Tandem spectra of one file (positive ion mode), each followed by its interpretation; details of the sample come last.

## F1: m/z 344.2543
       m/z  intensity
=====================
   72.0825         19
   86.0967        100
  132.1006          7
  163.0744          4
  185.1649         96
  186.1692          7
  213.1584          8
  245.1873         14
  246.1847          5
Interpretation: Tentatively Val-Leu-Ile, CCC(C)C(NC(=O)C(CC(C)C)NC(=O)C(N)C(C)C)C(=O)O or a related isomer (C17H33N3O4, [M+H]+). Class: Polypeptides. Confidence 0.52. RT = 218 s.
Structure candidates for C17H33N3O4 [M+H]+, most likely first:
Val-Ile-Ile, CCC(C)C(NC(=O)C(NC(=O)C(N)C(C)C)C(C)CC)C(=O)O (0.06)
Val-Ile-Leu, CCC(C)C(NC(=O)C(N)C(C)C)C(=O)NC(CC(C)C)C(=O)O (0.04)
Val-Leu-Ile, CCC(C)C(NC(=O)C(CC(C)C)NC(=O)C(N)C(C)C)C(=O)O (0.03)
other (0.87)
Fragment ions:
246.1847 = C16H24NO+ loss of CH10N2O3
185.1649 = C10H21N2O+ loss of C7H13NO3
86.0967 = C5H12N+

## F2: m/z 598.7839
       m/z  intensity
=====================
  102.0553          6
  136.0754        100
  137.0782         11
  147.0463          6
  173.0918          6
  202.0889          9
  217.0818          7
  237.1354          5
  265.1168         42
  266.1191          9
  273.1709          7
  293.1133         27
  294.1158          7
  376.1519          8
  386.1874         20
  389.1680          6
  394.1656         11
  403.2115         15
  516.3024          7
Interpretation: Small ions: 173.0918 C7H13N2O3+, 136.0754 C8H10NO+, 102.0553 C4H8NO2+. Possible markers: 136.0754 (tyrosine immonium). RT = 224 s

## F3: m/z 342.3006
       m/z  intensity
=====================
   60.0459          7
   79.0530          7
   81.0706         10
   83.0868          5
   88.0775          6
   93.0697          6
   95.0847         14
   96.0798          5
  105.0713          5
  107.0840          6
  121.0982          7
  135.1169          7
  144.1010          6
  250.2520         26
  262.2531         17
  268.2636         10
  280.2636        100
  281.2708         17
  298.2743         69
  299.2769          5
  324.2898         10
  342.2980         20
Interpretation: Ion C20H40NO3+, likely [M+H]+ of C20H39NO3; structure open. Confidence 0.83. RT = 404 s.
Structure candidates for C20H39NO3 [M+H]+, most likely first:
4-(2-aminoethyl)-2-(1-hydroxyethyl)hexadec-9-enoic acid, CCCCCCC=CCCCCC(CCN)CC(C(=O)O)C(C)O (0.07)
CCCCCCC=CCCCC(CCC(C(=O)O)C(C)O)CNC (0.05)
other (0.88)
Fragment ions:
342.2980 = precursor
324.2898 = C20H38NO2+ loss of H2O
298.2743 = C18H36NO2+ loss of C2H4O
280.2636 = C18H34NO+ loss of C2H6O2
268.2636 = C17H34NO+ loss of C3H6O2
262.2531 = C18H32N+ loss of C2H8O3
144.1010 = C7H14NO2+ loss of C13H26O
135.1169 = C10H15+
96.0798 = C6H10N+
95.0847 = C7H11+
93.0697 = C7H9+
81.0706 = C6H9+

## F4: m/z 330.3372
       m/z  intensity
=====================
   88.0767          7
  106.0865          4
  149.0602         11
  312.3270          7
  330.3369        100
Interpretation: The ion is C20H44NO2+. Confidence 1.00. RT = 428 s.
Structure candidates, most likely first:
eicosanoate, CCCCCCCCCCCCCCCCCCCC(=O)O as [M+NH4]+ (0.30)
2-[hexadecyl(2-hydroxyethyl)amino]ethanol, CCCCCCCCCCCCCCCCN(CCO)CCO as [M+H]+ (0.06)
other (0.64)
Fragment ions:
330.3369 = precursor
312.3270 = C20H42NO+ loss of H2O
106.0865 = C4H12NO2+
88.0767 = C4H10NO+

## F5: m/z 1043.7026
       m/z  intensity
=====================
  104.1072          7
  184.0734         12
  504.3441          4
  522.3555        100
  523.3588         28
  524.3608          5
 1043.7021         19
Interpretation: The ion is C52H105N2O14P2+. Much of the strong signal is not assigned to this ion. RT = 432 s

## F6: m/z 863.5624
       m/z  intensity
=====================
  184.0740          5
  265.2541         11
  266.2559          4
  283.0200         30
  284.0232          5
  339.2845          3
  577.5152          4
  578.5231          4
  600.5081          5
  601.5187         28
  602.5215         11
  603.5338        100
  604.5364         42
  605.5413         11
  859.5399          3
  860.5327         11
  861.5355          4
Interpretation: Ion C45H84O13P+, likely [M+H]+ of C45H83O13P; structure open. Confidence 0.80. RT = 497 s.
Fragment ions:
603.5338 = C39H71O4+
601.5187 = C39H69O4+

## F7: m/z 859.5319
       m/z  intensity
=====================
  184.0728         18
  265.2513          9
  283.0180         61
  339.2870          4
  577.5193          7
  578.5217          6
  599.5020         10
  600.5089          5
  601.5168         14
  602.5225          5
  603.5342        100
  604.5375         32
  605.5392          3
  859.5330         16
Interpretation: Tentative composition C43H81NaO13P+. Confidence 0.54. RT = 533 s.
Fragment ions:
859.5330 = precursor
601.5168 = C37H70NaO4+
577.5193 = C37H69O4+
339.2870 = C19H40NaO3+
283.0180 = C6H13NaO9P+
265.2513 = C16H34NaO+
184.0728 = C9H12O4+•

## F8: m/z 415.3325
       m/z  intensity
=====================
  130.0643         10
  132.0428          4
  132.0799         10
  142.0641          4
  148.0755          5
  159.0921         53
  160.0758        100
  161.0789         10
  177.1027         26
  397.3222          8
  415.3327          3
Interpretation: Tentatively C16 0 N-Acyl Serotonin, CCCCCCCCCCCCCCCC(=O)NCCc1c[nH]c2ccc(O)cc12 or a related isomer (C26H42N2O2, [M+H]+). Class: Indoles and derivatives. Confidence 0.54. RT = 539 s.
Structure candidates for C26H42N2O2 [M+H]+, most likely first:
C16 0 N-Acyl Serotonin, CCCCCCCCCCCCCCCC(=O)NCCc1c[nH]c2ccc(O)cc12 (0.54)
N-[2-(1-hydroxyindol-3-yl)ethyl]hexadecanamide, CCCCCCCCCCCCCCCC(=O)NCCc1cn(O)c2ccccc12 (0.06)
other (0.40)
Fragment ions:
415.3327 = precursor
397.3222 = C26H41N2O+ loss of H2O
177.1027 = C10H13N2O+
160.0758 = C10H10NO+
159.0921 = C10H11N2+
148.0755 = C9H10NO+
132.0799 = C9H10N+
130.0643 = C9H8N+

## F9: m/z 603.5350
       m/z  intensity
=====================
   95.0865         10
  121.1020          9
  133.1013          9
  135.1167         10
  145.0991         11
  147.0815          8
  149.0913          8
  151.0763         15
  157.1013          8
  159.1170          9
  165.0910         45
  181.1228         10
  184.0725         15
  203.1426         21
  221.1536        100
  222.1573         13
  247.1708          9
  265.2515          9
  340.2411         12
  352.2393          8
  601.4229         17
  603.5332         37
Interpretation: Ranked ion formulas (unconfirmed): C39H71O4+ (53% of fragment height). Top candidate: [M+H]+ of C39H70O4. Assuming C39H71O4+: fragments: 221.1536 C14H21O2+, 203.1426 C14H19O+, 181.1228 C11H17O2+, 165.0910 C10H13O2+, 159.1170 C12H15+, 157.1013 C12H13+, 151.0763 C9H11O2+, 135.1167 C10H15+, 133.1013 C10H13+, 121.1020 C9H13+, 95.0865 C7H11+. RT = 547 s

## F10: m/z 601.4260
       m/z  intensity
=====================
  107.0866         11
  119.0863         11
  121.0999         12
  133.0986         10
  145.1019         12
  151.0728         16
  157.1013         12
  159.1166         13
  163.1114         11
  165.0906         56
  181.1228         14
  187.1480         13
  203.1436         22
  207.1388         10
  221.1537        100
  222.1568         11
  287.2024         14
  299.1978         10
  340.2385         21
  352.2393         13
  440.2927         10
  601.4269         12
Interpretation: Tentative composition C40H57O4+. Confidence 0.79. RT = 548 s.
Fragment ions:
601.4269 = precursor
440.2927 = C28H40O4+•
352.2393 = C24H32O2+•
340.2385 = C23H32O2+•
221.1537 = C14H21O2+
207.1388 = C13H19O2+
203.1436 = C14H19O+
187.1480 = C14H19+
181.1228 = C11H17O2+
165.0906 = C10H13O2+
163.1114 = C11H15O+
159.1166 = C12H15+
157.1013 = C12H13+
145.1019 = C11H13+
119.0863 = C9H11+

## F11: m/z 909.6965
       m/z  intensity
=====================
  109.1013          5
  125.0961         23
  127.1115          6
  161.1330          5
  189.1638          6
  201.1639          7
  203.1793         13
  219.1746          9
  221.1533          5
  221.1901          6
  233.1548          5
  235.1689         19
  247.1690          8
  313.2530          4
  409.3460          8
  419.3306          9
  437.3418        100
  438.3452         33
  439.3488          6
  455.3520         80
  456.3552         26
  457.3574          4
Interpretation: Tentative composition C60H93O6+. Confidence 0.72. RT = 555 s.
Fragment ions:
455.3520 = C30H47O3+
437.3418 = C30H45O2+
419.3306 = C30H43O+
409.3460 = C29H45O+
247.1690 = C16H23O2+
235.1689 = C15H23O2+
221.1901 = C15H25O+
221.1533 = C14H21O2+
219.1746 = C15H23O+
203.1793 = C15H23+
201.1639 = C15H21+
189.1638 = C14H21+
161.1330 = C12H17+
127.1115 = C8H15O+
125.0961 = C8H13O+
109.1013 = C8H13+

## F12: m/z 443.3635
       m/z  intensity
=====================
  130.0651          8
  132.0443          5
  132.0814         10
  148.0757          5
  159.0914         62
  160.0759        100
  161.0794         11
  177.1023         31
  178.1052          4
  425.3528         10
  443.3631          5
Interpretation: Tentatively C18 0 N-Acyl Serotonin, CCCCCCCCCCCCCCCCCC(=O)NCCc1c[nH]c2ccc(O)cc12 or a related isomer (C28H46N2O2, [M+H]+). Class: Indoles and derivatives. Confidence 0.63. RT = 573 s.
Structure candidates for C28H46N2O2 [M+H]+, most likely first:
C18 0 N-Acyl Serotonin, CCCCCCCCCCCCCCCCCC(=O)NCCc1c[nH]c2ccc(O)cc12 (0.63)
other (0.37)
Fragment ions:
443.3631 = precursor
425.3528 = C28H45N2O+ loss of H2O
177.1023 = C10H13N2O+
160.0759 = C10H10NO+
159.0914 = C10H11N2+
148.0757 = C9H10NO+
132.0814 = C9H10N+
132.0443 = C8H6NO+
130.0651 = C9H8N+

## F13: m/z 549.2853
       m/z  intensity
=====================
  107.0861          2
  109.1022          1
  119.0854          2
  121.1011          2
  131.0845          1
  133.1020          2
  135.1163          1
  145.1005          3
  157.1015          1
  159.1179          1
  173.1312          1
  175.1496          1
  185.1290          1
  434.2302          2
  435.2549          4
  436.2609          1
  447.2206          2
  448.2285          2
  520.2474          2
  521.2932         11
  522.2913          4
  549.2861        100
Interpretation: Tentative composition C33H41O7+. RT = 585 s

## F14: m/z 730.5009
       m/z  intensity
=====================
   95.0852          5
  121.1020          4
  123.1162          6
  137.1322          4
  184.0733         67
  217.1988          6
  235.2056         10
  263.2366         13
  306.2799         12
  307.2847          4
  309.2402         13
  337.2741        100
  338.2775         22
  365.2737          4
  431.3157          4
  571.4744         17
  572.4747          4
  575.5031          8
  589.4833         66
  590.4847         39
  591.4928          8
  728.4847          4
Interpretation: Tentative composition C39H73NO9P+. Confidence 0.75. RT = 594 s.
Fragment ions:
590.4847 = C37H67O3P+•
589.4833 = C37H65O5+ loss of C2H8NO4P
575.5031 = C37H67O4+ loss of C2H6NO5P
571.4744 = C37H63O4+ loss of C2H10NO5P
431.3157 = C27H43O4+
337.2741 = C21H37O3+
306.2799 = C20H36NO+
263.2366 = C18H31O+
235.2056 = C16H27O+
184.0733 = C5H15NO4P+
137.1322 = C10H17+
123.1162 = C9H15+
95.0852 = C7H11+

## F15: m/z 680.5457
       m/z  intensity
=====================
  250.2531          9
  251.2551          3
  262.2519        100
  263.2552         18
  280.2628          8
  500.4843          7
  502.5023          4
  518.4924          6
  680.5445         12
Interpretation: The ion is C40H74NO7+. This ion alone may not settle the call. RT = 613 s

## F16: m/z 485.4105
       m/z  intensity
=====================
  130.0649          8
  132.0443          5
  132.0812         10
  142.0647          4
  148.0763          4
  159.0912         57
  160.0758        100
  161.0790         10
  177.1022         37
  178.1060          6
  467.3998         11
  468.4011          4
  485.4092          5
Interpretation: [M+H]+ of C31H52N2O2; probably N-[2-(5-hydroxy-1H-indol-3-yl)ethyl]henicosanamide, CCCCCCCCCCCCCCCCCCCCC(=O)NCCc1c[nH]c2ccc(O)cc12 or a near isomer. Class: Indoles and derivatives. Confidence 0.76. RT = 624 s.
Structure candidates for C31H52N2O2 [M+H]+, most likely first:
N-[2-(5-hydroxy-1H-indol-3-yl)ethyl]henicosanamide, CCCCCCCCCCCCCCCCCCCCC(=O)NCCc1c[nH]c2ccc(O)cc12 (0.76)
other (0.24)
Fragment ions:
485.4092 = precursor
467.3998 = C31H51N2O+ loss of H2O
177.1022 = C10H13N2O+
160.0758 = C10H10NO+
159.0912 = C10H11N2+
132.0812 = C9H10N+
132.0443 = C8H6NO+
130.0649 = C9H8N+

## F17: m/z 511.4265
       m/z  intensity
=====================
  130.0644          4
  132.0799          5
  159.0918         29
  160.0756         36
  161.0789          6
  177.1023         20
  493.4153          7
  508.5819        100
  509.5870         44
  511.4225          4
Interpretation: Ion C33H55N2O2+, likely [M+H]+ of C33H54N2O2; structure open. Much of the strong signal is not assigned to this ion. RT = 625 s

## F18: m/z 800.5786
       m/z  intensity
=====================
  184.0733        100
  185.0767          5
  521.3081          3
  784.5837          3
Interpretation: Ion C44H83NO9P+, likely [M+H]+ of C44H82NO9P; structure open. Class: Glycerophospholipids. Confidence 0.81. RT = 629 s.
Fragment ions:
184.0733 = C5H15NO4P+

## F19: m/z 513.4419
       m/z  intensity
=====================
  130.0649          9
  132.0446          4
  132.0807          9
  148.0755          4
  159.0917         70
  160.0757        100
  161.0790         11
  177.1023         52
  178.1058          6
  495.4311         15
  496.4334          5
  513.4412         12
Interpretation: [M+H]+ of C33H56N2O2; probably N-[2-(5-hydroxy-1H-indol-3-yl)ethyl]tricosanamide, CCCCCCCCCCCCCCCCCCCCCCC(=O)NCCc1c[nH]c2ccc(O)cc12 or a near isomer. Class: Indoles and derivatives. Confidence 0.73. RT = 655 s.
Structure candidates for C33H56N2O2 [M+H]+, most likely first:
N-[2-(5-hydroxy-1H-indol-3-yl)ethyl]tricosanamide, CCCCCCCCCCCCCCCCCCCCCCC(=O)NCCc1c[nH]c2ccc(O)cc12 (0.73)
other (0.27)
Fragment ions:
513.4412 = precursor
495.4311 = C33H55N2O+ loss of H2O
177.1023 = C10H13N2O+
160.0757 = C10H10NO+
159.0917 = C10H11N2+
148.0755 = C9H10NO+
132.0807 = C9H10N+
130.0649 = C9H8N+

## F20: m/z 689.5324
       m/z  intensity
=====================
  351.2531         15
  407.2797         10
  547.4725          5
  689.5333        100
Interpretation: Tentative composition C40H74NaO7+. RT = 658 s.
Fragment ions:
689.5333 = precursor
547.4725 = C35H63O4+ loss of C5H11NaO3
407.2797 = C24H39O5+
351.2531 = C21H35O4+

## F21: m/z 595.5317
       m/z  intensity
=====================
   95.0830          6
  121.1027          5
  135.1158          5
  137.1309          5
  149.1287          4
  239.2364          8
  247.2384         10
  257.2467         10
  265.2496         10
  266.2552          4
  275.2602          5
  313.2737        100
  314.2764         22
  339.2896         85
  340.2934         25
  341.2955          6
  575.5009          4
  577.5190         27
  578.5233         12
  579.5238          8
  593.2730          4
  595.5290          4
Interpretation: Ranked ion formulas (unconfirmed): C37H71O5+ (42% of fragment height). Top candidate: [M+H]+ of C37H70O5. Assuming C37H71O5+: fragment formulas: 577.5190 C37H69O4+, 339.2896 C21H39O3+, 313.2737 C19H37O3+, 257.2467 C16H33O2+, 239.2364 C16H31O+. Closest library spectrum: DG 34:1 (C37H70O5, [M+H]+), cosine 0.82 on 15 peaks; too weak to name it. RT = 664 s

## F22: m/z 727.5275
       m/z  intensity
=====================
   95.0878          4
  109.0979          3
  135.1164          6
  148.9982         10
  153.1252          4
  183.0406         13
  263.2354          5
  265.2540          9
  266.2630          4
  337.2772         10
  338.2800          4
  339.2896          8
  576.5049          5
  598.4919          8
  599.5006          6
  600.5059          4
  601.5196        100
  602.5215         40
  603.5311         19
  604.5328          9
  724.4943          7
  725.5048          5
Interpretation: Tentatively CCCCCC=CCC=CCCCCCCCC(=O)OC(COC(=O)CCCCCCCC=CCCCCCCCC)COP(=O)(O)OCC or a related isomer (C41H75O8P, [M+H]+). Confidence 0.61. RT = 664 s.
Structure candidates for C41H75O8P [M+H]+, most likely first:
CCCCCC=CCC=CCCCCCCCC(=O)OC(COC(=O)CCCCCCCC=CCCCCCCCC)COP(=O)(O)OCC (0.61)
CCCCCC=CCC=CCCCCCCCCCC(=O)OC(COC(=O)CCCCCCCC=CCCCCCC)COP(=O)(O)OCC (0.04)
other (0.35)
Fragment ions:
601.5196 = C39H69O4+ loss of C2H7O4P
339.2896 = C21H39O3+
135.1164 = C10H15+

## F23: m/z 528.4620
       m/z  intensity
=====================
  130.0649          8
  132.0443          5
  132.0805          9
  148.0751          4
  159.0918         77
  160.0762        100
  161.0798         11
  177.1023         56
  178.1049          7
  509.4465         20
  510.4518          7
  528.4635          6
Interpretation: Tentatively N-lignoceroyl-5-hydroxytryptamide, CCCCCCCCCCCCCCCCCCCCCCCC(=O)NCCc1c[nH]c2ccc(O)cc12 or a related isomer (C34H58N2O2, [M+H]+). Class: Indoles and derivatives. What was isolated is the M+1 isotope of that ion. Confidence 0.64. RT = 670 s

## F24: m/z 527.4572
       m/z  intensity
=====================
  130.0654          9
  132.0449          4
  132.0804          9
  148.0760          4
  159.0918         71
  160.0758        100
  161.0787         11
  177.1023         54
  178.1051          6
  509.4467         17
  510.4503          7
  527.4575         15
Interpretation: [M+H]+ of C34H58N2O2; probably N-lignoceroyl-5-hydroxytryptamide, CCCCCCCCCCCCCCCCCCCCCCCC(=O)NCCc1c[nH]c2ccc(O)cc12 or a near isomer. Class: Indoles and derivatives. Confidence 0.79. RT = 671 s.
Structure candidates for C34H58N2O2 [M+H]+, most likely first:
N-lignoceroyl-5-hydroxytryptamide, CCCCCCCCCCCCCCCCCCCCCCCC(=O)NCCc1c[nH]c2ccc(O)cc12 (0.79)
other (0.21)
Fragment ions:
527.4575 = precursor
509.4467 = C34H57N2O+ loss of H2O
177.1023 = C10H13N2O+
160.0758 = C10H10NO+
159.0918 = C10H11N2+
148.0760 = C9H10NO+
132.0804 = C9H10N+
130.0654 = C9H8N+

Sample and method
Source given for the study: food metagenome
MS platform: maXis
Study design: Global FoodOmics survey of grain, nut, seed and legume foods, each extracted with ethanol and profiled by untargeted LC-MS/MS. The runs compare food types; no intervention is applied.
Preparation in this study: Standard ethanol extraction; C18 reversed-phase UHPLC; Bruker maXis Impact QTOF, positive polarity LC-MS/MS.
Sample metadata: extract: ethanol; method: C18 RP-UHPLC, positive mode, maXis Impact
Dataset: GFOP - Food - Plate11 grain nut
Tags: Global FoodOmics, GFOP, food, grain, nut, metabolome
